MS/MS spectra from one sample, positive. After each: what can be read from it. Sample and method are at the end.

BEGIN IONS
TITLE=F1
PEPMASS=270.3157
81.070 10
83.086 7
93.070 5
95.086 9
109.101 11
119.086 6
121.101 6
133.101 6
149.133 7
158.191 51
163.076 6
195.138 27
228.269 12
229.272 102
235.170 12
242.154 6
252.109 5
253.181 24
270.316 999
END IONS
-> Tentative composition C18H40N+. RT 9.7 min.

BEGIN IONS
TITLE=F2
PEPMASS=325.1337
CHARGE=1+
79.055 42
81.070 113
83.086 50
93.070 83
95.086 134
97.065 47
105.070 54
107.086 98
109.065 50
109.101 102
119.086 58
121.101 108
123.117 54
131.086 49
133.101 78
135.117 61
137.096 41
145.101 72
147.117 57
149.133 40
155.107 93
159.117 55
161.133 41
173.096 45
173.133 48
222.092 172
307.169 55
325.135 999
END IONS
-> Tentative formulas, best first: C22H17N2O+ 0.69. If right, neutral C22H16N2O, [M+H]+. Assuming C22H17N2O+: fragments: 222.092 C15H12NO+, 131.086 C10H11+, 109.065 C7H9O+, 105.070 C8H9+, 97.065 C6H9O+, 93.070 C7H9+, 81.070 C6H9+, 79.055 C6H7+. RT 9.9 min.

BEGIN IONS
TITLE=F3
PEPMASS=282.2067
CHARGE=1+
81.070 279 C6H9+
83.086 201 C6H11+
93.070 126 C7H9+
95.086 337 C7H11+
97.065 78 C6H9O+
97.101 194 C7H13+
107.086 146 C8H11+
109.101 212 C8H13+
111.117 85 C8H15+
119.086 80 C9H11+
121.101 228 C9H13+
123.117 157 C9H15+
127.112 86 C8H15O+
133.102 80 C10H13+
135.117 161 C10H15+
147.117 81 C11H15+
149.133 77 C11H17+
153.091 77 C9H13O2+
159.117 168
219.138 87 C14H19O2+ (loss of C2H9NO)
237.149 999 C14H21O3+ (loss of C2H7N)
247.206 107
247.238 92
250.095 188
254.126 112
265.180 125 C16H25O3+ (loss of NH3)
265.216 192
265.248 88
END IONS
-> Tentative composition C16H28NO3+. RT 10.0 min.

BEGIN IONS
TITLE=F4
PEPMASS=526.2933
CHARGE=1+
79.055 75 C6H7+
81.070 143 C6H9+
83.086 62 C6H11+
87.081 64 C5H11O+
89.060 65
93.070 141 C7H9+
95.050 65 C6H7O+
95.086 110 C7H11+
97.065 72 C6H9O+
101.060 999 C5H9O2+
104.107 65 C5H14NO+
105.070 79 C8H9+
107.086 106 C8H11+
109.102 61 C8H13+
119.086 110 C9H11+
121.102 80 C9H13+
131.086 129 C10H11+
133.101 103 C10H13+
135.081 57 C9H11O+
135.117 54 C10H15+
145.101 98 C11H13+
147.117 62 C11H15+
149.097 58 C10H13O+
157.102 69 C12H13+
159.117 56 C12H15+
183.118 54 C14H15+
184.074 68 C5H15NO4P+
385.275 184 C25H37O3+
END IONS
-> Composition C27H45NO7P+; not identified further. This scan alone may not settle the call. RT 10.1 min.

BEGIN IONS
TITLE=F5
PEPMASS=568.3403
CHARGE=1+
79.055 25
81.070 41 C6H9+
86.097 214 C5H12N+
89.060 25
93.070 33
95.049 26
95.086 36
99.044 27
101.060 49 C5H9O2+
104.107 732 C5H14NO+
105.070 30
107.086 59 C8H11+
109.065 31
109.101 54 C8H13+
119.086 29
121.101 31
125.000 81 C2H6O4P+
131.086 27
133.101 33
135.080 42 C9H11O+
149.096 37
159.117 32
167.107 24
171.117 28
184.073 999 C5H15NO4P+
509.264 39
550.328 36
568.344 99 C30H51NO7P+ (precursor)
END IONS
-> Tentatively the lipid LPC 22:6 (C30H50NO7P, [M+H]+). RT 10.1 min.

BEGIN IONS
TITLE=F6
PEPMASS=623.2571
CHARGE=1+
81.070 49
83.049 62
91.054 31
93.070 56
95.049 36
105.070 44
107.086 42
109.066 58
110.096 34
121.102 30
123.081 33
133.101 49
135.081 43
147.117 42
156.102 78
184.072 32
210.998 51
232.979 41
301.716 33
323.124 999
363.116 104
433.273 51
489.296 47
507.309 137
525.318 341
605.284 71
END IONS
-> Small ions: 156.102 C8H14NO2+, 93.070 C7H9+, 83.049 C5H7O+. RT 10.3 min.

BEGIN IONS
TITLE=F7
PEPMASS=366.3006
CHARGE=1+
81.070 200 C6H9+
83.086 135 C6H11+
93.070 189 C7H9+
95.086 236 C7H11+
105.070 165 C8H9+
107.086 242 C8H11+
109.101 309 C8H13+
119.086 158 C9H11+
121.101 196 C9H13+
123.117 267 C9H15+
131.086 104 C10H11+
133.101 160 C10H13+
135.118 130 C10H15+
145.102 114 C11H13+
147.118 141 C11H15+
149.097 104 C10H13O+
149.133 639 C11H17+
151.112 103 C10H15O+
285.221 157 C20H29O+ (loss of C2H11NO2)
289.182 102
303.197 149
303.232 999 C20H31O2+ (loss of C2H9NO)
317.214 139
321.150 100
321.244 297
331.228 195
331.266 184
349.274 381 C22H37O3+ (loss of NH3)
END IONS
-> Likely formula C22H36O3 ([M+NH4]+, ion C22H40NO3+). RT 10.4 min.

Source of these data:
Source given for the study: environmental samples
Instrument: Q Exactive
Study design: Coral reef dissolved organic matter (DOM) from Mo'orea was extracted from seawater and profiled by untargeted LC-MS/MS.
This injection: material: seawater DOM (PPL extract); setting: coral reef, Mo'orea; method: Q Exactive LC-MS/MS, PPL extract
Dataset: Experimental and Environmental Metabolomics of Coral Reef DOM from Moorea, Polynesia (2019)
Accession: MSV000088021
